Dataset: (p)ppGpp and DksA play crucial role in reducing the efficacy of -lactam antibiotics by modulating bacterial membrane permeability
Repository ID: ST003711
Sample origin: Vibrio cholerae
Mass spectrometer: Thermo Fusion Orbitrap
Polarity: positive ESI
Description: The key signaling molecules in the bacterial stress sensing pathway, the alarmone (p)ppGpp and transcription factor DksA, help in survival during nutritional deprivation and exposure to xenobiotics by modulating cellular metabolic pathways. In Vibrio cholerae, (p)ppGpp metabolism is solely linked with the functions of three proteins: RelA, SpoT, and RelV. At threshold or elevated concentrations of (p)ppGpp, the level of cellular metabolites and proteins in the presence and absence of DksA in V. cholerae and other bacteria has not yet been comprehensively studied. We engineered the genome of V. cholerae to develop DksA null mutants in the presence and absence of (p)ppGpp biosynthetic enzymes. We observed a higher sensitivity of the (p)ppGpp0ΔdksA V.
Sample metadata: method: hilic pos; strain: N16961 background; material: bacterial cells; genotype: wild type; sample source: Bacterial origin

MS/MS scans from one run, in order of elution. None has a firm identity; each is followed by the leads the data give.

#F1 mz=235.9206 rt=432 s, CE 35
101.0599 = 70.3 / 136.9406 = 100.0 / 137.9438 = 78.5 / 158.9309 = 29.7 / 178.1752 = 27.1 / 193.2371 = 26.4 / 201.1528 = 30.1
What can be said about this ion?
Likely inorganic or metal-containing ion. (p = 0.80)

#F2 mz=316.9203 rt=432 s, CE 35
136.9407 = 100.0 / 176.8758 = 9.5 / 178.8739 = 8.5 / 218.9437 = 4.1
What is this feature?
Likely inorganic or metal-containing ion. (p = 0.80)

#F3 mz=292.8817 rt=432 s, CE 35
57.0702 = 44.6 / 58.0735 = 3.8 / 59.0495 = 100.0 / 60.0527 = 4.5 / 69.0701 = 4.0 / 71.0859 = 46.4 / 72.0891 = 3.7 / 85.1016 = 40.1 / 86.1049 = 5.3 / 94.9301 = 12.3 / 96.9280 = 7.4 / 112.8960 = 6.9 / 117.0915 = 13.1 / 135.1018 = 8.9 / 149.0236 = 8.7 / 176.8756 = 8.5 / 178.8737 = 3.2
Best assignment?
By mass alone: 85.1016 C6H13+, 71.0859 C5H11+, 59.0495 C3H7O+, 57.0702 C4H9+. The spectrum may be mixed.

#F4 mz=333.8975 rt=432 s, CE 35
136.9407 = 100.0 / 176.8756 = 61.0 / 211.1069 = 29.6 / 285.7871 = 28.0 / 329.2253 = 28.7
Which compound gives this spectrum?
Likely inorganic or metal-containing ion. (p = 0.65)

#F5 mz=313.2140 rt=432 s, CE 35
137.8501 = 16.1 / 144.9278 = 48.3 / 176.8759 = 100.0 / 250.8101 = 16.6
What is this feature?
Best ion formula, uncertain: C16H34KO3+. Another ion of the same compound would help confirm this. Much of the strong signal is not assigned to this ion.

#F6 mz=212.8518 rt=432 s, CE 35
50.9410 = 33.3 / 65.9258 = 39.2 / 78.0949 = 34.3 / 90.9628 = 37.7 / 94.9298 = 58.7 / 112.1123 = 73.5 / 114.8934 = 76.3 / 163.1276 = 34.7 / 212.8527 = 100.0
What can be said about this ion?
Likely inorganic or metal-containing ion. (p = 0.65)

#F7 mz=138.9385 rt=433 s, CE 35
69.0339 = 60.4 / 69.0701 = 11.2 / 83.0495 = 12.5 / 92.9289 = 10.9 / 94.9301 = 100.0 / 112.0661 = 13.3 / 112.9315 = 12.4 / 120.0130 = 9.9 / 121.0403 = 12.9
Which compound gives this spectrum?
Unassigned.

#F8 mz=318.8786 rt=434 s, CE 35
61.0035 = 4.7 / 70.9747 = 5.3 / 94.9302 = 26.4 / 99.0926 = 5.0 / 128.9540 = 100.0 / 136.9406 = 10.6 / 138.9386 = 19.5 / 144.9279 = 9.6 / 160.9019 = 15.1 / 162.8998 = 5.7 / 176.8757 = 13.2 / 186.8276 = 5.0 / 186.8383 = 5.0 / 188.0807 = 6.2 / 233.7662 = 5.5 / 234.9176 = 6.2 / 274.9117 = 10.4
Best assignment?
Likely inorganic or metal-containing ion. (p = 0.80) The spectrum may be mixed.

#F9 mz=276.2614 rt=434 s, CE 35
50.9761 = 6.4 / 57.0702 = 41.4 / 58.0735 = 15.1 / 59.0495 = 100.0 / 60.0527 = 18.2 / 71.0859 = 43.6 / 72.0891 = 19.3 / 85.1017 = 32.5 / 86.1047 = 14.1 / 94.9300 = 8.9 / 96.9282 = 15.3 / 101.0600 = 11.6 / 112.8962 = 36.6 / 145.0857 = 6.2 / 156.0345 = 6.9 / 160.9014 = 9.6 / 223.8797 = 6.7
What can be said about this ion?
Likely formula C16H34O3 ([M+H]+, ion C16H35O3+). The selected precursor is its M+1 isotope peak. (p = 0.92)

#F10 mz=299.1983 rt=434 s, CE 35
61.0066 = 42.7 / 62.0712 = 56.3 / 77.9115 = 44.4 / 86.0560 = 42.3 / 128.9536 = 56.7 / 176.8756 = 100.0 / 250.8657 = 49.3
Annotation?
Best ion formula, uncertain: C15H32KO3+. Another ion of the same compound would help confirm this. Much of the strong signal is not assigned to this ion. The spectrum may be mixed.

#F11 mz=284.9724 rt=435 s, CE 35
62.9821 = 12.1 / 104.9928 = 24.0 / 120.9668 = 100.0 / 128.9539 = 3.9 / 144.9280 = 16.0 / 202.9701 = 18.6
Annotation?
Likely inorganic or metal-containing ion. (p = 0.80)

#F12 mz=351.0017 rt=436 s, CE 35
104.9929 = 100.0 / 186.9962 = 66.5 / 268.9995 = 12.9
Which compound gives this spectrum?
Reads as salt cluster ion (C8H12O8Na5+). (p = 0.97)

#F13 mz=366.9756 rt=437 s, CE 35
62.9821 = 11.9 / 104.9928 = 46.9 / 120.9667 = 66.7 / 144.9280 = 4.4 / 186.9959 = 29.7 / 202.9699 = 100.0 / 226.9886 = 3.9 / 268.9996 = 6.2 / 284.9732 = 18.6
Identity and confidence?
Reads as salt cluster ion (C6H12O10PNa4+). (p = 0.93)

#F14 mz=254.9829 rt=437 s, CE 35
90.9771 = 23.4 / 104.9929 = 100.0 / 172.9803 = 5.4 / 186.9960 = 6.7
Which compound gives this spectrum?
Reads as salt cluster ion (C5H7O6Na4+). (p = 0.97)

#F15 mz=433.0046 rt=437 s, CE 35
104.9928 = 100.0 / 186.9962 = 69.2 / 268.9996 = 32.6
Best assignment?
Reads as salt cluster ion (C10H15O10Na6+). (p = 0.87)

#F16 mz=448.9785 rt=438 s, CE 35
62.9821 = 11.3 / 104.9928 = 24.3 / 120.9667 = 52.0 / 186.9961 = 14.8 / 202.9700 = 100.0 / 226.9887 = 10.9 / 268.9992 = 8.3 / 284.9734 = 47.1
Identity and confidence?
Likely inorganic or metal-containing ion. (p = 0.80)
